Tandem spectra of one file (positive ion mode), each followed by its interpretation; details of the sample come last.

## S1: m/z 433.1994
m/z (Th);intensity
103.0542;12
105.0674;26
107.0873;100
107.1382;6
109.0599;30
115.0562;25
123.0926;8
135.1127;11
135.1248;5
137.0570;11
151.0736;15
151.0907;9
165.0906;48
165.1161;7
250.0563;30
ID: Low-mass fragments fit 123.0926 C7H11N2+, 103.0542 C8H7+. Formula: undetermined. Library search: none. RT = 3.6 min

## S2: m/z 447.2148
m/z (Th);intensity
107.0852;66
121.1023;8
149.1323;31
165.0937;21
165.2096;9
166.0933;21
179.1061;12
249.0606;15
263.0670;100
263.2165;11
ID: Low-mass fragments fit 149.1323 C11H17+, 107.0852 C8H11+. Formula: undetermined. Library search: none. RT = 3.7 min

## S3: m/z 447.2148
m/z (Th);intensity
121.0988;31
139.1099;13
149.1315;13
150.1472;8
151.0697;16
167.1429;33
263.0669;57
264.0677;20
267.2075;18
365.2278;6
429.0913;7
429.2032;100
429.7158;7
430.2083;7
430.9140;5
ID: Mass differences fit H2O to 429.2032. Ranked ion formulas (unconfirmed): C26H32NaO5+, score 0.46. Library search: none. RT = 3.7 min

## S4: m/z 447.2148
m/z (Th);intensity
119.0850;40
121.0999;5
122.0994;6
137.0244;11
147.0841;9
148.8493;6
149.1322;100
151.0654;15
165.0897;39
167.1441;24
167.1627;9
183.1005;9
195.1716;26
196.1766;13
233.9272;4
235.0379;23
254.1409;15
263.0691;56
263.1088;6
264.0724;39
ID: Low-mass fragments fit 149.1322 C11H17+, 119.0850 C9H11+. Formula: undetermined. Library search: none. RT = 3.7 min

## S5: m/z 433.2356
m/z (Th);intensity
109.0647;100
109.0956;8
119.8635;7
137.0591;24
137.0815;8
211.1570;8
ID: Ranked ion formulas (unconfirmed): C23H33N2O6+, score 0.08. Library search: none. RT = 3.9 min

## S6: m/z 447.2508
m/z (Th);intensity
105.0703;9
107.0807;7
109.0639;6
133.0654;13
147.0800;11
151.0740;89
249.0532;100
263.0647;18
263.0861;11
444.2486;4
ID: Low-mass fragments fit 107.0807 C3H11N2O2+, 105.0703 C8H9+. Formula: undetermined. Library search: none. RT = 4.0 min

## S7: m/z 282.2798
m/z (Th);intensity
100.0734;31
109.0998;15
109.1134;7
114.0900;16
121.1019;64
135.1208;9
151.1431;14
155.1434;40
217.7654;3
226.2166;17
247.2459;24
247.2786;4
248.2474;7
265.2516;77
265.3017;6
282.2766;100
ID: Ion C18H36NO+, likely [M+H]+ of C18H35NO; structure open. RT = 5.3 min.
Peak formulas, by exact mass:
m/z 282.2766 C18H36NO+ (precursor)
m/z 265.2516 C18H33O+ (NH3 lost)
m/z 226.2166 C14H28NO+ (C4H8 lost)
m/z 155.1434 C10H19O+
m/z 121.1019 C9H13+
m/z 114.0900 C6H12NO+
m/z 109.0998 C8H13+

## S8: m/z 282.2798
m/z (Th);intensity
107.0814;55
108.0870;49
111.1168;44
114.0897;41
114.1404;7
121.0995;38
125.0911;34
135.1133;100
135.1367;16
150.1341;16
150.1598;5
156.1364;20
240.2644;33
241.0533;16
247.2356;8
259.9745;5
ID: Ion formula probably C18H36NO+. Some main peaks are unassigned, so the spectrum may be mixed. RT = 5.3 min

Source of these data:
Source: Salinispora pacifica
MS platform: 6520 Quadrupole Time-of-Flight LC/MS
Study design: Twenty-one Salinispora strains were grown in A1 medium in triplicate and extracted with ethyl acetate after 7 and 12 days of culture. The study profiles chemical diversity (chemotyping) across species and strains, with medium blanks as controls.
Setting: isolation site: Hawaii
Time: day 7
Extract: ethyl acetate
Strain: CNT_855
Medium: A1 medium
Study: Salinispora chemotyping project
MassIVE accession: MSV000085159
